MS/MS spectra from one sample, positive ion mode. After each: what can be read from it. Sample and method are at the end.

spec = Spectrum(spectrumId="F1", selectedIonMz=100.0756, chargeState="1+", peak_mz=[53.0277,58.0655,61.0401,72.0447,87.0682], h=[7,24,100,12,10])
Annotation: Likely formula C5H9NO ([M+H]+, ion C5H10NO+). Much of the strong signal is not assigned to this ion. Eluted at 1877 s. CE 53.

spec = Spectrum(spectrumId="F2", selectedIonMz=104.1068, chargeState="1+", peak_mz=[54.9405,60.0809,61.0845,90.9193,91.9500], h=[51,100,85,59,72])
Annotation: Composition C5H14NO+; not identified further. Much of the strong signal is not assigned to this ion. Eluted at 1913 s. CE 53.

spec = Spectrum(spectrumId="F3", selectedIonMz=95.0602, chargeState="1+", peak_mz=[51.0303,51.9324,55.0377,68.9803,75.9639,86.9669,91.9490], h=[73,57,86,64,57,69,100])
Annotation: Tentative composition C5H7N2+. Much of the strong signal is not assigned to this ion. Eluted at 1948 s. CE 53.

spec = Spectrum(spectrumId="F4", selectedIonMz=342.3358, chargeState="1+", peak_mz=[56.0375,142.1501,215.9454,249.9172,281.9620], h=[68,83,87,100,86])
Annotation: Tentative composition C21H44NO2+. Much of the strong signal is not assigned to this ion. Eluted at 1969 s. CE 53.

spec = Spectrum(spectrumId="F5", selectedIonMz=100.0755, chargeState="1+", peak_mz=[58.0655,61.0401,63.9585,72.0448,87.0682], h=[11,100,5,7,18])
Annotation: Likely formula C5H9NO ([M+H]+, ion C5H10NO+). Much of the strong signal is not assigned to this ion. Eluted at 1906 s. CE 53.

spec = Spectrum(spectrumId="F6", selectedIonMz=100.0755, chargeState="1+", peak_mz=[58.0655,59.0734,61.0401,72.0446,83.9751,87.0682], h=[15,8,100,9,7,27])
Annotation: Composition C5H10NO+; not identified further. Much of the strong signal is not assigned to this ion. Eluted at 1824 s. CE 53.

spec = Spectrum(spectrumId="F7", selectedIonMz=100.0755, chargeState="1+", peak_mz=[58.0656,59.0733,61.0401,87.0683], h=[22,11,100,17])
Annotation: Likely formula C5H9NO ([M+H]+, ion C5H10NO+). Much of the strong signal is not assigned to this ion. Eluted at 1898 s. CE 53.

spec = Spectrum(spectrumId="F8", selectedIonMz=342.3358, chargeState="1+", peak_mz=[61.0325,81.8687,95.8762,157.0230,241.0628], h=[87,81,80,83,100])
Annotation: Composition C21H44NO2+; not identified further. A better scan would help confirm this. Much of the strong signal is not assigned to this ion. Eluted at 1920 s. CE 53.

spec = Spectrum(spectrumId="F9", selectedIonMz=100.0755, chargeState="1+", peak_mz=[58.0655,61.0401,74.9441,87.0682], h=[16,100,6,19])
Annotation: Likely formula C5H9NO ([M+H]+, ion C5H10NO+). Much of the strong signal is not assigned to this ion. Eluted at 1828 s. CE 53.

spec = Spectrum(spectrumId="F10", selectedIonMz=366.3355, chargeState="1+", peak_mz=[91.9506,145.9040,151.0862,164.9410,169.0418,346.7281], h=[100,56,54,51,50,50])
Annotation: Tentative composition C23H44NO2+. A better scan would help confirm this. Much of the strong signal is not assigned to this ion. Eluted at 1814 s. CE 53.

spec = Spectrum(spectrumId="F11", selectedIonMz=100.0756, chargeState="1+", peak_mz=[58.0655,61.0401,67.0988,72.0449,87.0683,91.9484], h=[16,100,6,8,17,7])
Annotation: Composition C5H10NO+; not identified further. Much of the strong signal is not assigned to this ion. Eluted at 1968 s. CE 53.

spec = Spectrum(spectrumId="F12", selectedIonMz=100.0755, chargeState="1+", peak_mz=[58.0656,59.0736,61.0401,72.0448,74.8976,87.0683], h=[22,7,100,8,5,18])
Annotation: Likely formula C5H9NO ([M+H]+, ion C5H10NO+). Much of the strong signal is not assigned to this ion. Eluted at 1853 s. CE 53.

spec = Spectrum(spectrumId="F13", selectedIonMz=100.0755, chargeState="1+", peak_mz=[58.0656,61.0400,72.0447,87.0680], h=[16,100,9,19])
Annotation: Likely formula C5H9NO ([M+H]+, ion C5H10NO+). Much of the strong signal is not assigned to this ion. Eluted at 1962 s. CE 53.

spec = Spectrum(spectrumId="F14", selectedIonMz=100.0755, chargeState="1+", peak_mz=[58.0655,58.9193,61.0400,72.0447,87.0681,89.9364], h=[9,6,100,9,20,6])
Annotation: Composition C5H10NO+; not identified further. Much of the strong signal is not assigned to this ion. Eluted at 1934 s. CE 53.

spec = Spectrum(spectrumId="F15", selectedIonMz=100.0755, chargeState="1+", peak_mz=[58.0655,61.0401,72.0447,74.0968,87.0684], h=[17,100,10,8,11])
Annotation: Composition C5H10NO+; not identified further. Much of the strong signal is not assigned to this ion. Eluted at 1919 s. CE 53.

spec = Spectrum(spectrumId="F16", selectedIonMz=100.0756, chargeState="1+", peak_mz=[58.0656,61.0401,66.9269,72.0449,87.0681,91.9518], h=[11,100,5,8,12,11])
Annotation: Composition C5H10NO+; not identified further. Much of the strong signal is not assigned to this ion. Eluted at 1849 s. CE 53.

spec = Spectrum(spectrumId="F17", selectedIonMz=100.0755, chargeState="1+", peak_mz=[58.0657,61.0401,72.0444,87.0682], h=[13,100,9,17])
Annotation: Likely formula C5H9NO ([M+H]+, ion C5H10NO+). Much of the strong signal is not assigned to this ion. Eluted at 1944 s. CE 53.

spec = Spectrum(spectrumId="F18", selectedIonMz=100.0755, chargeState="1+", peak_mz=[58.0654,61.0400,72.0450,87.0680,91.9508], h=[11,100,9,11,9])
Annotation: Likely formula C5H9NO ([M+H]+, ion C5H10NO+). Much of the strong signal is not assigned to this ion. Eluted at 1873 s. CE 53.

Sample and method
Source: Rattus norvegicus
MS platform: Thermo Q Exactive Orbitrap
Treatment: fluoxetine
Health: control (group housed)
Material: serum
Time: 3 weeks treatment
Dose: 15 mg/kg/day
Sample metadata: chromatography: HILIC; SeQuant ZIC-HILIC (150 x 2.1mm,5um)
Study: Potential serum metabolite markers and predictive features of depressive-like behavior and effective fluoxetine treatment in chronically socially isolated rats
